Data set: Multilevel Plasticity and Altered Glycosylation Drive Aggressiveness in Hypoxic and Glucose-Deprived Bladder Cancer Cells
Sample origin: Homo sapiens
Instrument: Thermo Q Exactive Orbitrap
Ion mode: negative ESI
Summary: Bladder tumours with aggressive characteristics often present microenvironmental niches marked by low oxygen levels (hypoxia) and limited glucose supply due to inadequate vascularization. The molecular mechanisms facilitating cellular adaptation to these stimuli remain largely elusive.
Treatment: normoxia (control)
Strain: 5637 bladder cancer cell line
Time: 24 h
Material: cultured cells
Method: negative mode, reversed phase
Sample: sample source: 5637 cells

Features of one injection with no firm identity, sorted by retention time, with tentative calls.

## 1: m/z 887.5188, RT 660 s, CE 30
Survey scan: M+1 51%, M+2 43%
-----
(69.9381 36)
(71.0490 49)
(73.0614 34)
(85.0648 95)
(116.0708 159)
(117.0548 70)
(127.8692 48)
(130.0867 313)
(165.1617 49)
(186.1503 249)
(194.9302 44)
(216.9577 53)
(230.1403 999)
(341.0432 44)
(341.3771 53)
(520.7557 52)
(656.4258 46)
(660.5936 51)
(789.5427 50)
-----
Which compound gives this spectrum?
Unknown.

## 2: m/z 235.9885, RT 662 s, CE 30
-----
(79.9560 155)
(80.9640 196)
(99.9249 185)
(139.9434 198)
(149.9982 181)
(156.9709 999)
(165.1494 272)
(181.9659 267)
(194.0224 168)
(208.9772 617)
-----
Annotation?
Reads as inorganic or metal-containing ion. Estimated probability 0.65.

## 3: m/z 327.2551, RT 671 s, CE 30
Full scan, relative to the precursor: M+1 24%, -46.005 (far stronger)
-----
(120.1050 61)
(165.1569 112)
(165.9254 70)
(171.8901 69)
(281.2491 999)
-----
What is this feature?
Composition C19H35O4-; not identified further.

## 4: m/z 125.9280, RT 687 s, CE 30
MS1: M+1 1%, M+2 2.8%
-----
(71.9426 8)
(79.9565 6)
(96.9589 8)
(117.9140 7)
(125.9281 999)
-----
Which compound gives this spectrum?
Reads as inorganic or metal-containing ion. Estimated probability 0.65.

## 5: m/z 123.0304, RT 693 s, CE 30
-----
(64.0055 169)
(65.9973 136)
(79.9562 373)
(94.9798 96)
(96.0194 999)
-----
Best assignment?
Neutral losses: HCN to 96.0194. The spectrum may be mixed.

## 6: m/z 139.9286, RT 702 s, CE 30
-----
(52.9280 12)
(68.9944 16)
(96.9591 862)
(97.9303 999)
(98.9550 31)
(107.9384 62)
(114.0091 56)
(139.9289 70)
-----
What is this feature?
Reads as inorganic or metal-containing ion. Estimated probability 0.80.

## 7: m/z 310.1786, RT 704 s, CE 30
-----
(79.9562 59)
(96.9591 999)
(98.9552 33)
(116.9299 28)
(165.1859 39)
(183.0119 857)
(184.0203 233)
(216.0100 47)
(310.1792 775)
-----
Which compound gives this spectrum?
Best ion formula, uncertain: C14H29O5S-. The selected precursor is its M+1 isotope peak.

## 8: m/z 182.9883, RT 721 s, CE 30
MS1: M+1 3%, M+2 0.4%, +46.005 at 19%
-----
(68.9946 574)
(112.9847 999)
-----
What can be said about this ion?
Composition C3HF6O2-; not identified further. Estimated probability 0.99.
Assigned peaks: 68.9946: CF3-; 112.9847: C2F3O2- (loss of CHF3)
